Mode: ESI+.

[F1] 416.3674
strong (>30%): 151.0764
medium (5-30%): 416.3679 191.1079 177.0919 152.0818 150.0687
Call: Formula candidates: C26H46N3O+ (91% of fragment height). Eluted at 10.4 min.

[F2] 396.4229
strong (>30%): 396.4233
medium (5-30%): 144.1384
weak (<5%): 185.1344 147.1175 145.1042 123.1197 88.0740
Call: Ion formula probably C26H54NO+. This scan alone may not settle the call. Eluted at 10.4 min.

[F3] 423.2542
strong (>30%): 180.9908 [C4H6O6P+] 162.9801 [C4H4O5P+] 152.9955 [C3H6O5P+]
medium (5-30%): 199.0013 165.0916 [C10H13O2+] 134.9848 [C3H4O4P+]
weak (<5%): 237.0550 [C8H14O6P+]
Call: Likely formula C20H39O7P ([M+H]+, ion C20H40O7P+). This scan alone may not settle the call. Estimated probability 0.82. Eluted at 10.4 min.
Chance of each structure for C20H39O7P [M+H]+: dibutyl 2-dibutoxyphosphorylbutanedioate, CCCCOC(=O)CC(C(=O)OCCCC)P(=O)(OCCCC)OCCCC: 0.30; (1,4-dioctoxy-1,4-dioxobutan-2-yl)phosphonic acid, CCCCCCCCOC(=O)CC(C(=O)OCCCCCCCC)P(=O)(O)O: 0.11; something else: 0.59

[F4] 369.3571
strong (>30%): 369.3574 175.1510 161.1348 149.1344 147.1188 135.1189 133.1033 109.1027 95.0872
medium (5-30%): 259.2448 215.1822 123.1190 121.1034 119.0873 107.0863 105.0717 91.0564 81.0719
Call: Small ions: 149.1344 C11H17+, 135.1189 C10H15+, 123.1190 C9H15+, 121.1034 C9H13+, 109.1027 C8H13+, 95.0872 C7H11+, 81.0719 C6H9+. Eluted at 10.5 min.

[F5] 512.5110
strong (>30%): 494.5008 [C32H64NO2+ (loss of H2O)] 256.2672 [C16H34NO+] 238.2563 [C16H32N+]
medium (5-30%): 495.5050 476.4923 274.2778 [C16H36NO2+] 257.2696 239.2633 226.2571
weak (<5%): 95.0862 [C7H11+]
Call: Likely formula C32H65NO3 ([M+H]+, ion C32H66NO3+). Likely class: Sphingolipids. Estimated probability 1.00. Eluted at 10.5 min.

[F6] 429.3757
strong (>30%): 165.0920 [C10H13O2+]
medium (5-30%): 429.3758 [C29H49O2+ precursor] 219.1389 [C14H19O2+] 205.1233 [C13H17O2+] 191.1076 [C12H15O2+] 177.0920 [C11H13O2+] 166.0956 164.0843 163.1128 [C11H15O+] 149.0970 [C10H13O+]
weak (<5%): 137.0968 [C9H13O+]
Call: Likely formula C29H48O2 ([M+H]+, ion C29H49O2+). Likely class: Prenol lipids. Estimated probability 0.74. Eluted at 10.7 min.
Chance of each structure for C29H48O2 [M+H]+: C=C(C)CCCC(C)CCCC(C)CCCC1(C)CCc2c(C)c(O)c(C)c(C)c2O1: 0.30; C=C(C)C(CCC(C)CCCC(C)C)CCC1(C)CCc2c(C)c(O)c(C)c(C)c2O1: 0.03; something else: 0.67

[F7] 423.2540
strong (>30%): 180.9909 [C4H6O6P+] 152.9945 [C3H6O5P+]
medium (5-30%): 382.4029 237.0515 [C8H14O6P+] 199.0019 165.0912 [C10H13O2+] 162.9793 [C4H4O5P+] 134.9841 [C3H4O4P+]
weak (<5%): 163.1166 135.1173 [C10H15+]
Call: Tentatively dibutyl 2-dibutoxyphosphorylbutanedioate, CCCCOC(=O)CC(C(=O)OCCCC)P(=O)(OCCCC)OCCCC (C20H39O7P, [M+H]+). This scan alone may not settle the call. Estimated probability 0.51. Eluted at 10.7 min.
Chance of each structure for C20H39O7P [M+H]+: dibutyl 2-dibutoxyphosphorylbutanedioate, CCCCOC(=O)CC(C(=O)OCCCC)P(=O)(OCCCC)OCCCC: 0.51; something else: 0.49

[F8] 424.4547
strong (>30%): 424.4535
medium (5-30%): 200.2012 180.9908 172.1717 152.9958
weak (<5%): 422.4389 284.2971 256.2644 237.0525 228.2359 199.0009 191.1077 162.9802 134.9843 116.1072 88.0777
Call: Composition C28H58NO+; not identified further. This scan alone may not settle the call. Eluted at 10.9 min.

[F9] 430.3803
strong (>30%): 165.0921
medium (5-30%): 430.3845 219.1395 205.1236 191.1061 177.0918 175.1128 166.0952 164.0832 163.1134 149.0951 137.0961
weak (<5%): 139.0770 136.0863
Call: Formula candidates: C27H48N3O+ (87% of fragment height). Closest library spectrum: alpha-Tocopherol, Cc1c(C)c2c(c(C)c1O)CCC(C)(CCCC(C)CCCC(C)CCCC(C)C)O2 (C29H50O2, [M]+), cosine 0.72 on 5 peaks; too weak to name it. Eluted at 10.9 min.

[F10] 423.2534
strong (>30%): 180.9914 [C4H6O6P+] 162.9795 [C4H4O5P+] 152.9961 [C3H6O5P+]
medium (5-30%): 237.0520 [C8H14O6P+] 199.0006 [C4H8O7P+] 181.9902 172.1704 134.9880
weak (<5%): 180.9635 123.0841
Call: Tentatively dibutyl 2-dibutoxyphosphorylbutanedioate, CCCCOC(=O)CC(C(=O)OCCCC)P(=O)(OCCCC)OCCCC (C20H39O7P, [M+H]+). This scan alone may not settle the call. Estimated probability 0.57. Eluted at 11.0 min.
Chance of each structure for C20H39O7P [M+H]+: dibutyl 2-dibutoxyphosphorylbutanedioate, CCCCOC(=O)CC(C(=O)OCCCC)P(=O)(OCCCC)OCCCC: 0.57; something else: 0.43

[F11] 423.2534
strong (>30%): 180.9906 [C4H6O6P+] 162.9803 [C4H4O5P+] 152.9961 [C3H6O5P+]
medium (5-30%): 199.0013 134.9850 [C3H4O4P+] 123.0819 [C8H11O+]
weak (<5%): 181.9985 163.9872
Call: Tentatively dibutyl 2-dibutoxyphosphorylbutanedioate, CCCCOC(=O)CC(C(=O)OCCCC)P(=O)(OCCCC)OCCCC (C20H39O7P, [M+H]+). This scan alone may not settle the call. Estimated probability 0.56. Eluted at 11.1 min.
Chance of each structure for C20H39O7P [M+H]+: dibutyl 2-dibutoxyphosphorylbutanedioate, CCCCOC(=O)CC(C(=O)OCCCC)P(=O)(OCCCC)OCCCC: 0.56; something else: 0.44

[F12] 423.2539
strong (>30%): 199.0005 [C4H8O7P+] 180.9890 [C4H6O6P+] 162.9802 [C4H4O5P+] 152.9963 [C3H6O5P+]
medium (5-30%): 255.0609 134.9837 [C3H4O4P+] 107.0716 [C4H11O3+]
Call: Tentatively dibutyl 2-dibutoxyphosphorylbutanedioate, CCCCOC(=O)CC(C(=O)OCCCC)P(=O)(OCCCC)OCCCC (C20H39O7P, [M+H]+). This scan alone may not settle the call. Estimated probability 0.56. Eluted at 11.1 min.
Chance of each structure for C20H39O7P [M+H]+: dibutyl 2-dibutoxyphosphorylbutanedioate, CCCCOC(=O)CC(C(=O)OCCCC)P(=O)(OCCCC)OCCCC: 0.56; something else: 0.44

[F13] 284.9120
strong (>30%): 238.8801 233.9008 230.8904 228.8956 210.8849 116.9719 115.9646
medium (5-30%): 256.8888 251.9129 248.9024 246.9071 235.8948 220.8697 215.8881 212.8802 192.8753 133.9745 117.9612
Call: Reads as inorganic or metal-containing ion. Estimated probability 0.80. Eluted at 11.1 min.

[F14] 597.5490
strong (>30%): 297.2794 [C19H37O2+] 283.2644 [C18H35O2+] 265.2541 [C18H33O+] 247.2425 [C18H31+]
medium (5-30%): 266.2603 248.2479 195.1725 167.1437 [C11H19O+] 163.1482 [C12H19+] 153.1277 [C10H17O+] 149.1331 [C11H17+] 139.1132 [C9H15O+] 135.1172 [C10H15+] 125.0965 [C8H13O+] 121.1016 [C9H13+] 111.1175 [C8H15+] 109.1011 [C8H13+] 97.1022 [C7H13+]
Call: Likely formula C37H72O5 ([M+H]+, ion C37H73O5+). Estimated probability 0.84. Eluted at 11.4 min.
Chance of each structure for C37H72O5 [M+H]+: (18-methoxy-18-oxooctadecan-7-yl) 12-hydroxyoctadecanoate, CCCCCCC(O)CCCCCCCCCCC(=O)OC(CCCCCC)CCCCCCCCCCC(=O)OC: 0.26; something else: 0.74

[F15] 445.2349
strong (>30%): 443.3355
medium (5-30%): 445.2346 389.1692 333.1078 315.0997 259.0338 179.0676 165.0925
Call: Ion formula probably C20H39NaO7P+. Some main peaks are unassigned, so the spectrum may be mixed. Eluted at 11.6 min.

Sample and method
Species: Homo sapiens
Instrument: maXis
Preparation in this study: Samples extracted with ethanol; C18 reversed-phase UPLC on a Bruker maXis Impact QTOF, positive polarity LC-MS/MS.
Clinical group: healthy late preterm infant
Material: feces
Method: C18 RP-UPLC maXis Impact positive mode
